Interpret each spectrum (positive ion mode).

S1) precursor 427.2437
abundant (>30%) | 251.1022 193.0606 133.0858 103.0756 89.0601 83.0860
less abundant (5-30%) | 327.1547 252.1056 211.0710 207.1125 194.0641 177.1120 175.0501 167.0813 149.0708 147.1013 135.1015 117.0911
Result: Ion formula probably C21H35N2O7+. Observed at 4.0 min.
Peaks:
- 83.0860 C6H11+
- 89.0601 C4H9O2+
- 103.0756 C5H11O2+
- 117.0911 C6H13O2+
- 135.1015 C6H15O3+
- 147.1013 C7H15O3+
- 149.0708 C8H9N2O+
- 167.0813 C8H11N2O2+
- 175.0501 C9H7N2O2+
- 177.1120 C8H17O4+
- 193.0606 C9H9N2O3+
- 207.1125 C11H15N2O2+
- 211.0710 C9H11N2O4+
- 251.1022 C12H15N2O4+
- 327.1547 C15H23N2O6+

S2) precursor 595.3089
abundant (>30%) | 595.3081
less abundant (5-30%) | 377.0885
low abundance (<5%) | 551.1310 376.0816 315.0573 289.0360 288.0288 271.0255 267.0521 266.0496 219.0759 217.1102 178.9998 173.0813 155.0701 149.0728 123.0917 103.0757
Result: Ion formula C26H52KO12+; adduct and structure open. This ion alone may not settle the call. Observed at 3.9 min.

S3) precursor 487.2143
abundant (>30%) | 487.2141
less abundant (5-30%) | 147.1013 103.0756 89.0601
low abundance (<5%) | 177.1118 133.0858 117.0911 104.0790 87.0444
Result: C21H36NaO11+; most likely C21H36O11 as [M+Na]+. No structure assigned. This ion alone may not settle the call. Observed at 3.9 min.
Peaks:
- 87.0444 C4H7O2+
- 89.0601 C4H9O2+
- 103.0756 C5H11O2+
- 117.0911 C6H13O2+
- 147.1013 C7H15O3+
- 177.1118 C8H17O4+
- 487.2141 C21H36NaO11+ precursor

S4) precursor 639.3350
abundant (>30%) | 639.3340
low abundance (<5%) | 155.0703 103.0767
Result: C28H56KO13+; most likely C28H56O13 as [M+K]+. No structure assigned. This ion alone may not settle the call. Observed at 4.0 min.
Peaks:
- 103.0767 C5H11O2+
- 639.3340 C28H56KO13+ precursor

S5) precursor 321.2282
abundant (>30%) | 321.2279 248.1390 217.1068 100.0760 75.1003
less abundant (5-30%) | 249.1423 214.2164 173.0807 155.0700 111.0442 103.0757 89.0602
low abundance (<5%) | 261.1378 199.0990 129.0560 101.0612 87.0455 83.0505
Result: [M+H]+ of C17H28N4O2; a weak lead is CCN(CC)C(=O)Nc1ccc(C)c(NC(=O)N(CC)CC)c1 or something close to it. Observed at 3.9 min.
Possible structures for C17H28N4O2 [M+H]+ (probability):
- CCN(CC)C(=O)Nc1ccc(C)c(NC(=O)N(CC)CC)c1: 0.31
- CCN(CC)C(=O)Nc1cccc(NC(=O)N(CC)CC)c1C: 0.04
- none of these: 0.65
Peaks:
- 100.0760 C5H10NO+
- 103.0757 C5H11O2+
- 111.0442 C6H7O2+
- 248.1390 C13H18N3O2+ loss of C4H11N
- 321.2279 C17H29N4O2+ precursor

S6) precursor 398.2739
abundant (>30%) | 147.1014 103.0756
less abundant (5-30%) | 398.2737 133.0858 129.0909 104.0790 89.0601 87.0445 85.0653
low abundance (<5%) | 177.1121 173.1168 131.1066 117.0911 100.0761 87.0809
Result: Tentatively C=CCOCCOCCOCCOCCOCCOCCOCCOC (C18H36O8, [M+NH4]+). Likely class: Organooxygen compounds. Observed at 3.9 min.
Possible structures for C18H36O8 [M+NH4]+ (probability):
- C=CCOCCOCCOCCOCCOCCOCCOCCOC: 0.68
- none of these: 0.32
Peaks:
- 85.0653 C5H9O+
- 87.0445 C4H7O2+
- 89.0601 C4H9O2+
- 103.0756 C5H11O2+
- 117.0911 C6H13O2+
- 129.0909 C7H13O2+
- 131.1066 C7H15O2+
- 147.1014 C7H15O3+
- 398.2737 C18H40NO8+ precursor

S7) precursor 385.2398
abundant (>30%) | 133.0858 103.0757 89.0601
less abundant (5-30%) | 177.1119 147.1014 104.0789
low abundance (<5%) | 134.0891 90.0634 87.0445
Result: Tentatively COCCOCCOCCOCCOCCOCCOCCOCCO (C17H36O9, [M+H]+). Likely class: Organooxygen compounds. Observed at 3.9 min.
Possible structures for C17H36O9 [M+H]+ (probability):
- COCCOCCOCCOCCOCCOCCOCCOCCO: 0.53
- none of these: 0.47
Peaks:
- 87.0445 C4H7O2+
- 89.0601 C4H9O2+
- 103.0757 C5H11O2+
- 147.1014 C7H15O3+
- 177.1119 C8H17O4+

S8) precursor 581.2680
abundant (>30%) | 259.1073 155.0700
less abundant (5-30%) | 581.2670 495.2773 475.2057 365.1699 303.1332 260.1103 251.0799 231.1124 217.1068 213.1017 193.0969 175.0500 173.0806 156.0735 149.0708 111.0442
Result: Ranked ion formulas (unconfirmed): C35H37N2O6+ 0.09. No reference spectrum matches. Observed at 3.9 min.

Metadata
Species: Homo sapiens
MS platform: Q Exactive
Preparation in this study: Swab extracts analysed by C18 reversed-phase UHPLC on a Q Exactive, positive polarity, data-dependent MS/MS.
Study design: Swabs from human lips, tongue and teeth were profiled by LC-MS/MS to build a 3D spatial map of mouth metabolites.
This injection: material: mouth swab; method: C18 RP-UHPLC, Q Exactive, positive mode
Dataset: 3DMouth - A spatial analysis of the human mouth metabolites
